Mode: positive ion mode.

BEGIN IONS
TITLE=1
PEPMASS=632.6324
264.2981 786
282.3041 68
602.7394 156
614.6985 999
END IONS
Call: The ion is C42H82NO2+. This scan alone may not settle the call. Much of the strong signal is not assigned to this ion. RT 65.6 min.

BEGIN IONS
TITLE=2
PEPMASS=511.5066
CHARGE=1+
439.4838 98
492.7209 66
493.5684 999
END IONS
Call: The ion is C33H67O3+. This scan alone may not settle the call. RT 64.9 min.

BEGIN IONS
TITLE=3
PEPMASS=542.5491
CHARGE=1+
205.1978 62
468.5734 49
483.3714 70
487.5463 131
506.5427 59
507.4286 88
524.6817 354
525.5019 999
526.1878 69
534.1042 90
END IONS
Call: Ion formula probably C34H72NO3+. This scan alone may not settle the call. Much of the strong signal is not assigned to this ion. RT 65.8 min.

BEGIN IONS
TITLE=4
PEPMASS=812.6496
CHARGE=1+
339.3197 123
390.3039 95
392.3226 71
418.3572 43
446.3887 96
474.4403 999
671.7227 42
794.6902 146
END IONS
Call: Likely the lipid PE 42:1 (C47H92NO8P, [M+H-H2O]+). (p = 0.71). RT 65.2 min.
Annotated peaks: 474.4403 C32H58O2+•

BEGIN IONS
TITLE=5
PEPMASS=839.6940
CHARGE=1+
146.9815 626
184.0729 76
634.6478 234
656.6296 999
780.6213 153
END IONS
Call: C47H97N2NaO6P+; most likely C47H97N2O6P as [M+Na]+. No structure assigned. Class: Sphingolipids. (p = 0.75). RT 65.3 min.
Annotated peaks: 780.6213 C44H88NNaO6P+ (C3H9N lost); 656.6296 C42H83NNaO2+; 634.6478 C42H84NO2+; 146.9815 C2H5NaO4P+

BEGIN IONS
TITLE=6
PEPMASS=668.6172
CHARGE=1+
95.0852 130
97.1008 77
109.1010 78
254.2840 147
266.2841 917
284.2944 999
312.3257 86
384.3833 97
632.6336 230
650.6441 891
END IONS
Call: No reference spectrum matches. No confident formula. Small ions: 109.1010 C8H13+, 97.1008 C7H13+, 95.0852 C7H11+. RT 65.2 min.

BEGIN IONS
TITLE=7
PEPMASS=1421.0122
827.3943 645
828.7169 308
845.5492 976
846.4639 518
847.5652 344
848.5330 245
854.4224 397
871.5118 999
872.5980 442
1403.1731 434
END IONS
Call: Ion formula probably C77H146NO17P2+. The selected precursor is its M+2 isotope peak. RT 65.7 min.

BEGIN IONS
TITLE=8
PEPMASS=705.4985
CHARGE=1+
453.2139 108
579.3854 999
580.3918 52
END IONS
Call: Ion formula probably C45H70O4P+. This scan alone may not settle the call. Much of the strong signal is not assigned to this ion. RT 65.0 min.

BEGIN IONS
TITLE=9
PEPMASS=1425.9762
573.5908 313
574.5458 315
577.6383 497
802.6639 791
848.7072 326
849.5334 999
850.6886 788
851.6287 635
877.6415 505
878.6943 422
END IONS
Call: Ion formula probably C79H143O17P2+. This ion alone may not settle the call. Much of the strong signal is not assigned to this ion. RT 65.0 min.

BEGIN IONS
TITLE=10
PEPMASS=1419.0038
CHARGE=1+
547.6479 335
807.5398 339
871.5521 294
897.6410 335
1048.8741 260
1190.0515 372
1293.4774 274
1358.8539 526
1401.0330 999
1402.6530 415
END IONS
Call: Ion formula probably C77H146NO17P2+. This scan alone may not settle the call. Much of the strong signal is not assigned to this ion. RT 65.5 min.

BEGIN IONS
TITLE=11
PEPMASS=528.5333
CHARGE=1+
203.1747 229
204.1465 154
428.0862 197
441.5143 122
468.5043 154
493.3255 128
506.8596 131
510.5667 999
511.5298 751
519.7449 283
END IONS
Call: Ion formula probably C33H70NO3+. This scan alone may not settle the call. RT 64.9 min.

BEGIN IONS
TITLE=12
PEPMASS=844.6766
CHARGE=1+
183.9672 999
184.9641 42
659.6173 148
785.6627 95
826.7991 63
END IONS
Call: Ion formula probably C48H95NO8P+. This scan alone may not settle the call. Much of the strong signal is not assigned to this ion. RT 65.7 min.

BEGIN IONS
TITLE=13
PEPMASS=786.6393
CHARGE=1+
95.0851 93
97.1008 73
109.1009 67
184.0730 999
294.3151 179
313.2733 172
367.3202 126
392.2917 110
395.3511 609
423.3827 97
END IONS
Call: Tentatively the lipid PE O-40:2 (C45H88NO7P, [M+H]+). (p = 0.55). RT 65.1 min.
Annotated peaks: 423.3827 C27H51O3+; 395.3511 C25H47O3+; 392.2917 C20H43NO4P+; 367.3202 C23H43O3+; 313.2733 C19H37O3+; 294.3151 C20H40N+; 184.0730 C5H15NO4P+; 109.1009 C8H13+; 97.1008 C7H13+; 95.0851 C7H11+

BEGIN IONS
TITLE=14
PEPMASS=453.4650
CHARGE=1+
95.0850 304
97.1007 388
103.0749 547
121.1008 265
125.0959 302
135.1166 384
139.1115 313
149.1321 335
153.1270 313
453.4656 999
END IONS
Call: Ion formula probably C30H61O2+. Class: Fatty Acyls. (p = 0.81). RT 65.8 min.
Annotated peaks: 453.4656 precursor; 153.1270 C10H17O+; 149.1321 C11H17+; 139.1115 C9H15O+; 135.1166 C10H15+; 125.0959 C8H13O+; 121.1008 C9H13+; 103.0749 C5H11O2+; 97.1007 C7H13+; 95.0850 C7H11+

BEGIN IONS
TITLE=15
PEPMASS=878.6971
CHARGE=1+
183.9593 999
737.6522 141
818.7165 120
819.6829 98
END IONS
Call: Ion formula probably C52H97NO7P+. Much of the strong signal is not assigned to this ion. RT 65.5 min.

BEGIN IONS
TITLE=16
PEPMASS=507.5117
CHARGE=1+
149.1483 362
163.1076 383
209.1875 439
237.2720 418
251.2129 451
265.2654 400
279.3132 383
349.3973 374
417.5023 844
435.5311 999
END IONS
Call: Ion formula probably C34H67O2+. This scan alone may not settle the call. RT 65.8 min.

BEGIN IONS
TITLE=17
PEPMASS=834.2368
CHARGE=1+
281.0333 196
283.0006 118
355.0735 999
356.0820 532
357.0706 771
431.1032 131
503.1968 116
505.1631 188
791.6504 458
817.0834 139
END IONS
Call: Likely siloxane background ion. This scan alone may not settle the call. (p = 0.93). RT 65.1 min.

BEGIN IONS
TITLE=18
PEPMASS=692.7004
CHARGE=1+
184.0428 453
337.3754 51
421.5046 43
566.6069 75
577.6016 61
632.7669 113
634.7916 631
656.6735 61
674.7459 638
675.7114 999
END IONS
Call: Likely inorganic or metal-containing ion. (p = 0.65). RT 65.5 min.

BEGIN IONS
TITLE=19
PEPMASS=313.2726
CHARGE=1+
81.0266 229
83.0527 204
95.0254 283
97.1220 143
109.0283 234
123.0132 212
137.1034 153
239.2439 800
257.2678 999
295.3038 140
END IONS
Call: Ion formula probably C19H37O3+. This scan alone may not settle the call. RT 65.3 min.

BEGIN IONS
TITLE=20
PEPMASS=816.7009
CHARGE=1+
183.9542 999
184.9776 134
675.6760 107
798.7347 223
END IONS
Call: Ion formula probably C47H96N2O6P+. The selected precursor is its M+1 isotope peak. RT 64.9 min.

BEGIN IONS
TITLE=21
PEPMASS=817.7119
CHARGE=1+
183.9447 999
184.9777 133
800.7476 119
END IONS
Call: Ion formula probably C47H98N2O6P+. This ion alone may not settle the call. Much of the strong signal is not assigned to this ion. RT 65.7 min.

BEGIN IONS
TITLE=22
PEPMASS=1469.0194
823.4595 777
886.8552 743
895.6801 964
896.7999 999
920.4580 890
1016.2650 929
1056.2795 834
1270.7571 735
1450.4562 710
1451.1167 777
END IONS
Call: Ion formula probably C81H148NO17P2+. This scan alone may not settle the call. Much of the strong signal is not assigned to this ion. RT 65.3 min.

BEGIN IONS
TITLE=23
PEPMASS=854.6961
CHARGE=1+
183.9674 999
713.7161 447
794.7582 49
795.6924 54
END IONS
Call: Ion formula probably C50H97NO7P+. This scan alone may not settle the call. Much of the strong signal is not assigned to this ion. RT 65.7 min.

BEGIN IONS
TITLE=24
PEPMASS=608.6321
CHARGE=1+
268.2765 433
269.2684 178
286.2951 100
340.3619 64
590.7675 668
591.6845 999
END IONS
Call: Ion formula probably C40H82NO2+. Much of the strong signal is not assigned to this ion. RT 65.5 min.

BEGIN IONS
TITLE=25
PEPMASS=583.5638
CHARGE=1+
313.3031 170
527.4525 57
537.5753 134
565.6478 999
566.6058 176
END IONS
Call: Ion formula probably C37H75O4+. This scan alone may not settle the call. RT 65.3 min.

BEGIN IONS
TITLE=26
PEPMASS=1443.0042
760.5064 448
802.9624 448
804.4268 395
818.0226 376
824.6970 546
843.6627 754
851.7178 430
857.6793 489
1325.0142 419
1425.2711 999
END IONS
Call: Ion formula probably C79H146NO17P2+. This scan alone may not settle the call. Much of the strong signal is not assigned to this ion. RT 65.0 min.

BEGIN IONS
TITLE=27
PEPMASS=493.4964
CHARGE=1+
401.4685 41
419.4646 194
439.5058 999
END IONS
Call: Ion formula probably C33H65O2+. This scan alone may not settle the call. Much of the strong signal is not assigned to this ion. RT 64.9 min.

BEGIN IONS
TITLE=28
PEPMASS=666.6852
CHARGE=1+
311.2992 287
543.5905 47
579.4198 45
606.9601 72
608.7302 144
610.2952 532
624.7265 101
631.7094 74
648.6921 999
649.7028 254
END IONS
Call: Likely inorganic or metal-containing ion. (p = 0.65). RT 65.6 min.

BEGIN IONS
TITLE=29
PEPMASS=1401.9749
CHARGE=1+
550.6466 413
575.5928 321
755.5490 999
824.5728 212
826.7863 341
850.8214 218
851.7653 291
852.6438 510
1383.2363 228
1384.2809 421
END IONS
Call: Ion formula probably C77H143O17P2+. This ion alone may not settle the call. Much of the strong signal is not assigned to this ion. RT 65.6 min.

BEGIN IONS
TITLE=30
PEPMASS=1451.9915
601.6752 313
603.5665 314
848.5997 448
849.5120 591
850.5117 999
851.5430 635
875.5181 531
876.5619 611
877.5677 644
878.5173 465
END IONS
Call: Ion formula probably C81H145O17P2+. This ion alone may not settle the call. Much of the strong signal is not assigned to this ion. RT 65.4 min.

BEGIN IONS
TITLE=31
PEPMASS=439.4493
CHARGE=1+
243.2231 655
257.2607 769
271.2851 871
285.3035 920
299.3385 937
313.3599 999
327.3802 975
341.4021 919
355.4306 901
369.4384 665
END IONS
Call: The ion is C29H59O2+. This scan alone may not settle the call. Much of the strong signal is not assigned to this ion. RT 64.9 min.

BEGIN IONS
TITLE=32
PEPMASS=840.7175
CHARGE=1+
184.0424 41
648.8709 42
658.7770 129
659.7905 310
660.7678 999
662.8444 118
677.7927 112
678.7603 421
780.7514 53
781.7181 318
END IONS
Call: Ion formula probably C50H96NO8+. The selected precursor is its M+2 isotope peak. RT 64.6 min.

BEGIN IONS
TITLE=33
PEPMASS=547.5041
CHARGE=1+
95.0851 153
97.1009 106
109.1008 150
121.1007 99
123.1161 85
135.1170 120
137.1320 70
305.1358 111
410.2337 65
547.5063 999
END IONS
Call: Ion formula probably C34H68NaO3+. This ion alone may not settle the call. (p = 0.74). RT 65.8 min.
Annotated peaks: 547.5063 precursor; 137.1320 C10H17+; 135.1170 C10H15+; 123.1161 C9H15+; 121.1007 C9H13+; 109.1008 C8H13+; 97.1009 C7H13+; 95.0851 C7H11+

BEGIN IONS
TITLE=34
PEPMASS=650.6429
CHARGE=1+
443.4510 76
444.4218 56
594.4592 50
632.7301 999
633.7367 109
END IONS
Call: The ion is C42H84NO3+. This scan alone may not settle the call. RT 65.6 min.

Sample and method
Sample origin: Homo sapiens
MS platform: LTQ Orbitrap Velos
Sample: treatment: MERS-CoV delta16 mutant infection; time: 12 hours; method: lipidomics, positive mode; material: Calu-3 2B4 cells
Dataset: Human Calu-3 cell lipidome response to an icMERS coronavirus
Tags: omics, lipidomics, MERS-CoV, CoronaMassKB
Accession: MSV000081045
